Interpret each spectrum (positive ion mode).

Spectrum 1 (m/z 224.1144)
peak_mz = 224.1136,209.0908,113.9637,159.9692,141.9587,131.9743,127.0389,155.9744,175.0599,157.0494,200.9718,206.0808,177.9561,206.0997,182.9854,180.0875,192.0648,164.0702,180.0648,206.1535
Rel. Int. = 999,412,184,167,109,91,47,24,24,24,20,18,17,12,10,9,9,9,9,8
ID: Best ion formula, uncertain: C9H14N5O2+. This scan alone may not settle the call. It comes off at 86 s.

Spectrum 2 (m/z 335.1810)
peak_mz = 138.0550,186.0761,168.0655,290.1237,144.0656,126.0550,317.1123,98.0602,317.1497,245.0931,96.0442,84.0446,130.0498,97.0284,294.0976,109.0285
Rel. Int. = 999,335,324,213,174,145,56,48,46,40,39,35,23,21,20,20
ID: Best ion formula, uncertain: C14H27N2O7+. Confidence 0.77. It comes off at 158 s.
Fragment ions: 290.1237 = C12H20NO7+ (C2H7N lost) | 186.0761 = C8H12NO4+ (C6H15NO3 lost) | 168.0655 = C8H10NO3+ (C6H17NO4 lost) | 144.0656 = C6H10NO3+ (C8H17NO4 lost) | 138.0550 = C7H8NO2+ (C7H19NO5 lost) | 126.0550 = C6H8NO2+ | 98.0602 = C5H8NO+

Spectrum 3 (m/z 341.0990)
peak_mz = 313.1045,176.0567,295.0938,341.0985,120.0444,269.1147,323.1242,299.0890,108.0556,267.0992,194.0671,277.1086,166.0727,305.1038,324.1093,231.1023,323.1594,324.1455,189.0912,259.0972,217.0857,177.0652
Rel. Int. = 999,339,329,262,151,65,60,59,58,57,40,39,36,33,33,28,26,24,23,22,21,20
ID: Tentatively Nc1nc2ncc(CN(C=O)c3ccc(C(=O)O)cc3)nc2c(=O)[nH]1 (C15H12N6O4, [M+H]+). Confidence 0.54. It comes off at 189 s.
Fragment ions: 341.0985 = precursor | 313.1045 = C14H13N6O3+ (CO lost) | 299.0890 = C13H11N6O3+ (C2H2O lost) | 295.0938 = C14H11N6O2+ (CH2O2 lost) | 269.1147 = C13H13N6O+ (C2O3 lost) | 267.0992 = C13H11N6O+ (C2H2O3 lost) | 194.0671 = C7H8N5O2+ (C8H5NO2 lost) | 176.0567 = C7H6N5O+ (C8H7NO3 lost) | 120.0444 = C7H6NO+ | 108.0556 = C5H6N3+
Candidates for C15H12N6O4 [M+H]+, with the chance of each: Nc1nc2ncc(CN(C=O)c3ccc(C(=O)O)cc3)nc2c(=O)[nH]1 (54%) | Nc1nc2ncc(CNc3ccc(C(=O)C(=O)O)cc3)nc2c(=O)[nH]1 (5%) | something else (41%)

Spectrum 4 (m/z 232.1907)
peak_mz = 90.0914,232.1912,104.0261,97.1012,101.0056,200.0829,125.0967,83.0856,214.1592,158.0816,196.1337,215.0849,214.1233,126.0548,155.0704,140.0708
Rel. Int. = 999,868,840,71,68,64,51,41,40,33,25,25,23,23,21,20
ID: C12H26NO3+; most likely C12H25NO3 as [M+H]+. No structure assigned. Confidence 0.76. It comes off at 197 s.
Fragment ions: 232.1912 = precursor | 125.0967 = C8H13O+ (C4H13NO2 lost) | 97.1012 = C7H13+ (C5H13NO3 lost) | 90.0914 = C4H12NO+ (C8H14O2 lost) | 83.0856 = C6H11+ (C6H15NO3 lost)

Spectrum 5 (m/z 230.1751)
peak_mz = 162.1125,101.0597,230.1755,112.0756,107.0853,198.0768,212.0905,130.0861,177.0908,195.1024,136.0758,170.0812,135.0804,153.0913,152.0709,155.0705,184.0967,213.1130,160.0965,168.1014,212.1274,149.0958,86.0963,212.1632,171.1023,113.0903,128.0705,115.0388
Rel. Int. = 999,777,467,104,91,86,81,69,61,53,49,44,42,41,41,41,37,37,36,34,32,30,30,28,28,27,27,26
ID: C12H24NO3+; most likely C12H23NO3 as [M+H]+. No structure assigned. Confidence 0.82. It comes off at 199 s.
Fragment ions: 230.1755 = precursor | 162.1125 = C7H16NO3+ (C5H8 lost) | 153.0913 = C9H13O2+ (C3H11NO lost) | 135.0804 = C9H11O+ (C3H13NO2 lost) | 130.0861 = C6H12NO2+ (C6H12O lost) | 112.0756 = C6H10NO+ (C6H14O2 lost) | 107.0853 = C8H11+ (C4H13NO3 lost) | 101.0597 = C5H9O2+ (C7H15NO lost)

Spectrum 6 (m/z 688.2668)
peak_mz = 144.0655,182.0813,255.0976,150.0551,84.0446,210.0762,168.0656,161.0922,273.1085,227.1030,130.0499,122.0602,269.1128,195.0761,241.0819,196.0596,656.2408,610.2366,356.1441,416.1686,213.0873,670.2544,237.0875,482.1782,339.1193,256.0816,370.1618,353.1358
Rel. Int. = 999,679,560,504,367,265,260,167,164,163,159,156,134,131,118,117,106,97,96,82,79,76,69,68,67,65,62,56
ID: C28H42N5O15+; most likely C28H41N5O15 as [M+H]+. No structure assigned. Confidence 0.90. It comes off at 205 s.
Fragment ions: 656.2408 = C27H38N5O14+ (CH4O lost) | 610.2366 = C26H36N5O12+ (C2H6O3 lost) | 370.1618 = C16H24N3O7+ | 339.1193 = C15H19N2O7+ | 273.1085 = C11H17N2O6+ | 269.1128 = C12H17N2O5+ | 256.0816 = C11H14NO6+ | 255.0976 = C11H15N2O5+ | 241.0819 = C10H13N2O5+ | 237.0875 = C11H13N2O4+ | 227.1030 = C10H15N2O4+ | 213.0873 = C9H13N2O4+ | 210.0762 = C10H12NO4+ | 196.0596 = C9H10NO4+ | 195.0761 = C9H11N2O3+ | 182.0813 = C9H12NO3+ | 168.0656 = C8H10NO3+ | 161.0922 = C6H13N2O3+ | 150.0551 = C8H8NO2+ | 144.0655 = C6H10NO3+ | 130.0499 = C5H8NO3+ | 122.0602 = C7H8NO+ | 84.0446 = C4H6NO+

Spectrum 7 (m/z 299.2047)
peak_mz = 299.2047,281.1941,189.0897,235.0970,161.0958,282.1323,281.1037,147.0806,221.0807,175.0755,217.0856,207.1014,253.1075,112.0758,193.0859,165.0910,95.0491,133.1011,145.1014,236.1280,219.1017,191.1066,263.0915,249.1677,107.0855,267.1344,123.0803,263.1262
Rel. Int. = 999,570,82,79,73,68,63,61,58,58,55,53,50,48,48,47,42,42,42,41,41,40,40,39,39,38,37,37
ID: Best ion formula, uncertain: C16H28NO4+. The selected precursor is its M+1 isotope peak. It comes off at 217 s.

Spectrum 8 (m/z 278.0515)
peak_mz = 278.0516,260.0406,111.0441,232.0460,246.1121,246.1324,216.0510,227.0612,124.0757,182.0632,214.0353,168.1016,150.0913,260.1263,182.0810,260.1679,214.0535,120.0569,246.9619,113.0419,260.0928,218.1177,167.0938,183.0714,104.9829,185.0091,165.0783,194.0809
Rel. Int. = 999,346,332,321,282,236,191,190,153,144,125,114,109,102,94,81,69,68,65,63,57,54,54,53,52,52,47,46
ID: Precursor loses H2O to 260.0406, CH2O2 to 232.0460, CH2O2 + H2O to 214.0353. Ranked ion formulas (unconfirmed): C10H16NO4S2+ (score 0.79, explains 72%). If right, neutral C10H15NO4S2, [M+H]+. Under C10H16NO4S2+: peaks explained: 260.0406 C10H14NO3S2+, 232.0460 C9H14NO2S2+, 216.0510 C9H14NOS2+, 214.0535 C9H12NO3S+, 214.0353 C9H12NOS2+, 194.0809 C10H12NO3+, 185.0091 C8H9OS2+, 182.0810 C9H12NO3+, 182.0632 C9H12NOS+, 168.1016 C9H14NO2+, 150.0913 C9H12NO+, 124.0757 C7H10NO+, 113.0419 C6H9S+, 111.0441 C6H7O2+, 104.9829 C3H5S2+. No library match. It comes off at 230 s.

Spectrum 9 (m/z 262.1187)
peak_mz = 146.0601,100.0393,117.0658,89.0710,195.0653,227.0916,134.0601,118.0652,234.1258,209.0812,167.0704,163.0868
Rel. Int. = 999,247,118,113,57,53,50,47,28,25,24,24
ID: C13H16N3O3+; most likely C13H15N3O3 as [M+H]+. No structure assigned. Confidence 0.78. It comes off at 244 s.
Fragment ions: 146.0601 = C9H8NO+ (C4H8N2O2 lost) | 134.0601 = C8H8NO+ (C5H8N2O2 lost) | 118.0652 = C8H8N+ (C5H8N2O3 lost) | 117.0658 = C4H9N2O2+ (C9H7NO lost) | 100.0393 = C4H6NO2+ (C9H10N2O lost) | 89.0710 = C3H9N2O+ (C10H7NO2 lost)

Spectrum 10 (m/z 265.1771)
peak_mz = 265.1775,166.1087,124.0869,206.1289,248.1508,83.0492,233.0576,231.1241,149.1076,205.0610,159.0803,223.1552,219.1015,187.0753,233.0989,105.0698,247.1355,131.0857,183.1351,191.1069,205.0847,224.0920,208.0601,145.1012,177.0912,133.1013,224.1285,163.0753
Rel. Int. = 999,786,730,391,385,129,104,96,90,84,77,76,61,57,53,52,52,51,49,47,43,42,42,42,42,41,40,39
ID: Precursor loses NH3 to 248.1508. Ranked ion formulas (unconfirmed): C12H21N6O+ (score 0.79, explains 68%). If right, neutral C12H20N6O, [M+H]+. Under C12H21N6O+: peaks explained: 248.1508 C12H18N5O+, 223.1552 C11H19N4O+, 206.1289 C11H16N3O+, 183.1351 C7H15N6+, 166.1087 C7H12N5+, 149.1076 C9H13N2+, 124.0869 C6H10N3+, 105.0698 C8H9+, 83.0492 C5H7O+. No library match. It comes off at 251 s.

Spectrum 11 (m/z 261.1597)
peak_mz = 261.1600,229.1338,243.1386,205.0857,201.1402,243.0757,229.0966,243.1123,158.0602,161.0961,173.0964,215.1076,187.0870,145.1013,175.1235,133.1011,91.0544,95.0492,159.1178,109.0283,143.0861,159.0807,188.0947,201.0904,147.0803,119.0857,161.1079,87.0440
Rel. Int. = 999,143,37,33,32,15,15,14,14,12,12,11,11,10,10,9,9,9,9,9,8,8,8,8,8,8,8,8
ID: Best ion formula, uncertain: C15H21N2O2+. Another ion of the same compound would help confirm this. It comes off at 255 s.

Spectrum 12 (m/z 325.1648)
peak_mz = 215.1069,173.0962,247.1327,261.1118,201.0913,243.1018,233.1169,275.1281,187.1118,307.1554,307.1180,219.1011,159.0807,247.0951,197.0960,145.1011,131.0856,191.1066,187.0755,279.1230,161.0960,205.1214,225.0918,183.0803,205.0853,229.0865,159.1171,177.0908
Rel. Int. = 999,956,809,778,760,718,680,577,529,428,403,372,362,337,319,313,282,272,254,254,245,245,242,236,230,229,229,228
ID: Precursor loses H2O to 307.1554, C2H6O to 279.1230, C6H12O6 to 145.1011. Ranked ion formulas (unconfirmed): C17H25O6+ (score 0.87, explains 77%). If right, neutral C17H24O6, [M+H]+. Under C17H25O6+: fragments: 279.1230 C15H19O5+, 275.1281 C16H19O4+, 261.1118 C15H17O4+, 247.1327 C15H19O3+, 243.1018 C15H15O3+, 233.1169 C14H17O3+, 229.0865 C14H13O3+, 225.0918 C15H13O2+, 219.1011 C13H15O3+, 215.1069 C14H15O2+, 205.1214 C13H17O2+, 205.0853 C12H13O3+, 197.0960 C14H13O+, 191.1066 C12H15O2+, 187.1118 C13H15O+, 177.0908 C11H13O2+, 173.0962 C12H13O+, 161.0960 C11H13O+, 159.1171 C12H15+, 159.0807 C11H11O+, 145.1011 C11H13+, 131.0856 C10H11+. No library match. It comes off at 294 s.

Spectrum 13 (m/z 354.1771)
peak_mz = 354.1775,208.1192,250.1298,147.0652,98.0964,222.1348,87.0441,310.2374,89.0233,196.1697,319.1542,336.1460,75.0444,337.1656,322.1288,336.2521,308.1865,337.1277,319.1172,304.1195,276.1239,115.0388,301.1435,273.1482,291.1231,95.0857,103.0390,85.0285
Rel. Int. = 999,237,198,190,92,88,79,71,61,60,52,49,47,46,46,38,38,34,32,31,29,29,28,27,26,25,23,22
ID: Precursor loses C5H8O4 to 222.1348, C6H10O4 to 208.1192. Fragments with one fitting formula: 147.0652 C6H11O4+, 115.0388 C5H7O3+, 103.0390 C4H7O3+, 98.0964 C6H12N+, 95.0857 C7H11+, 89.0233 C3H5O3+, 87.0441 C4H7O2+, 85.0285 C4H5O2+, 75.0444 C3H7O2+. No confident formula. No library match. It comes off at 314 s.

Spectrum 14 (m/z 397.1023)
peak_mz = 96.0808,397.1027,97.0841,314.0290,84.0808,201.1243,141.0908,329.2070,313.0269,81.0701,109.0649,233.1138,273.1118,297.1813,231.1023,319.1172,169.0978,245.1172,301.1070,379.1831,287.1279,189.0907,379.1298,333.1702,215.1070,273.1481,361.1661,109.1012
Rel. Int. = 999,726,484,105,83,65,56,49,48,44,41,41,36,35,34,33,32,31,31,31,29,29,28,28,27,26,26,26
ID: Fragments with one fitting formula: 141.0908 C8H13O2+, 96.0808 C6H10N+, 84.0808 C5H10N+. No confident formula. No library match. It comes off at 340 s.

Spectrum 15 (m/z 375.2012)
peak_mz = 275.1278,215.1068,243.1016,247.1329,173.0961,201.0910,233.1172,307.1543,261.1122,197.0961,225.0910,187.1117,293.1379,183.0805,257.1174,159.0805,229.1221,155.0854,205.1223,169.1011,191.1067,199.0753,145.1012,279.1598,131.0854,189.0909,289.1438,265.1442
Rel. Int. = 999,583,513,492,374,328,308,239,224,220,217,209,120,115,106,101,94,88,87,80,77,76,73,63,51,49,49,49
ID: C18H31O8+; most likely C18H30O8 as [M+H]+. No structure assigned. Confidence 0.88. It comes off at 351 s.
Fragment ions: 307.1543 = C17H23O5+ (CH8O3 lost) | 293.1379 = C16H21O5+ (C2H10O3 lost) | 289.1438 = C17H21O4+ (CH10O4 lost) | 279.1598 = C16H23O4+ (C2H8O4 lost) | 275.1278 = C16H19O4+ (C2H12O4 lost) | 265.1442 = C15H21O4+ (C3H10O4 lost) | 261.1122 = C15H17O4+ (C3H14O4 lost) | 257.1174 = C16H17O3+ (C2H14O5 lost) | 247.1329 = C15H19O3+ (C3H12O5 lost) | 243.1016 = C15H15O3+ (C3H16O5 lost) | 229.1221 = C15H17O2+ (C3H14O6 lost) | 205.1223 = C13H17O2+ (C5H14O6 lost) | 201.0910 = C13H13O2+ (C5H18O6 lost) | 199.0753 = C13H11O2+ (C5H20O6 lost) | 197.0961 = C14H13O+ (C4H18O7 lost) | 191.1067 = C12H15O2+ (C6H16O6 lost) | 189.0909 = C12H13O2+ (C6H18O6 lost) | 187.1117 = C13H15O+ (C5H16O7 lost) | 183.0805 = C13H11O+ (C5H20O7 lost) | 173.0961 = C12H13O+ | 169.1011 = C13H13+ | 159.0805 = C11H11O+ | 155.0854 = C12H11+ | 145.1012 = C11H13+ | 131.0854 = C10H11+

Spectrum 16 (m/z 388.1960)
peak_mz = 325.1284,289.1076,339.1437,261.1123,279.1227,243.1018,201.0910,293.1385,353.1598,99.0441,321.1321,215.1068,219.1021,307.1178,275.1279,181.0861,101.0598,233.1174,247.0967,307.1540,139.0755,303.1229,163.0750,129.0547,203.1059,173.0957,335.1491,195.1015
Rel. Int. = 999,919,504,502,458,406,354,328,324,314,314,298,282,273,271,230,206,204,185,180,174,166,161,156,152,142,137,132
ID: Precursor loses H2O + NH3 to 353.1598. Ranked ion formulas (unconfirmed): C18H30NO8+ (score 0.73, explains 79%). If right, neutral C18H26O8, [M+NH4]+. Under C18H30NO8+: main product ions: 353.1598 C18H25O7+, 339.1437 C17H23O7+, 335.1491 C18H23O6+, 325.1284 C16H21O7+, 307.1540 C17H23O5+, 307.1178 C16H19O6+, 303.1229 C17H19O5+, 293.1385 C16H21O5+, 289.1076 C16H17O5+, 279.1227 C15H19O5+, 275.1279 C16H19O4+, 261.1123 C15H17O4+, 243.1018 C15H15O3+, 203.1059 C13H15O2+, 201.0910 C13H13O2+, 195.1015 C11H15O3+, 181.0861 C10H13O3+, 173.0957 C12H13O+, 163.0750 C10H11O2+, 139.0755 C8H11O2+, 129.0547 C6H9O3+, 101.0598 C5H9O2+, 99.0441 C5H7O2+. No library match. It comes off at 367 s.

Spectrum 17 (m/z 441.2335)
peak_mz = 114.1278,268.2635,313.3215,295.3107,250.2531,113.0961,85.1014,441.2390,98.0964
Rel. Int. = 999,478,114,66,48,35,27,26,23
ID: Fragments with one fitting formula: 114.1278 C7H16N+. Ranked ion formulas (unconfirmed): C23H38ClN2O2S+ (score 0.10, explains 80%). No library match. It comes off at 375 s.

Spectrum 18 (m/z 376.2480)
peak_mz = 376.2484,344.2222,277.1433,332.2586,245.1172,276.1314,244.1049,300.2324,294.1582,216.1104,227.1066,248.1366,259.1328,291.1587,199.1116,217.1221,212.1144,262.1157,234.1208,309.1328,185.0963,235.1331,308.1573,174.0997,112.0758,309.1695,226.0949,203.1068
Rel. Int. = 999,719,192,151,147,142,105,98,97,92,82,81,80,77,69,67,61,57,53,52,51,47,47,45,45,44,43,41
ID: Best ion formula, uncertain: C22H34NO4+. Confidence 0.85. It comes off at 379 s.
Fragment ions: 376.2484 = precursor | 344.2222 = C21H30NO3+ (CH4O lost) | 332.2586 = C21H34NO2+ (CO2 lost) | 300.2324 = C20H30NO+ (C2H4O3 lost) | 291.1587 = C17H23O4+ (C5H11N lost) | 277.1433 = C16H21O4+ (C6H13N lost) | 259.1328 = C16H19O3+ (C6H15NO lost) | 245.1172 = C15H17O3+ (C7H17NO lost) | 235.1331 = C14H19O3+ (C8H15NO lost) | 217.1221 = C14H17O2+ (C8H17NO2 lost) | 203.1068 = C13H15O2+ (C9H19NO2 lost) | 199.1116 = C14H15O+ (C8H19NO3 lost) | 185.0963 = C13H13O+ (C9H21NO3 lost) | 112.0758 = C6H10NO+

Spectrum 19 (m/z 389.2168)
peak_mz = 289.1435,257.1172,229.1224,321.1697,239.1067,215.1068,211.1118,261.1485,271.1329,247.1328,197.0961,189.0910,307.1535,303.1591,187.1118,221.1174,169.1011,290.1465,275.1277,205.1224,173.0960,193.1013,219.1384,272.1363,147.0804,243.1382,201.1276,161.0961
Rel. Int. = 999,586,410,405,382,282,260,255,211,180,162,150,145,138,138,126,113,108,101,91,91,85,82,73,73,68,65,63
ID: Fragments with one fitting formula: 169.1011 C13H13+. Ranked ion formulas (unconfirmed): C19H33O8+ (score 0.23, explains 70%). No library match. It comes off at 410 s.

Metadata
Source given for the study: environmental samples
Mass spectrometer: Q Exactive
Preparation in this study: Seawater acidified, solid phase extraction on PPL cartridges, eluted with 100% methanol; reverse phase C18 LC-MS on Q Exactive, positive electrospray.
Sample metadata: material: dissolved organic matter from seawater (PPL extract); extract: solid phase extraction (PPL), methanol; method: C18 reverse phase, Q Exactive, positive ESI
Title: Lab ETNP 2017 and 2018
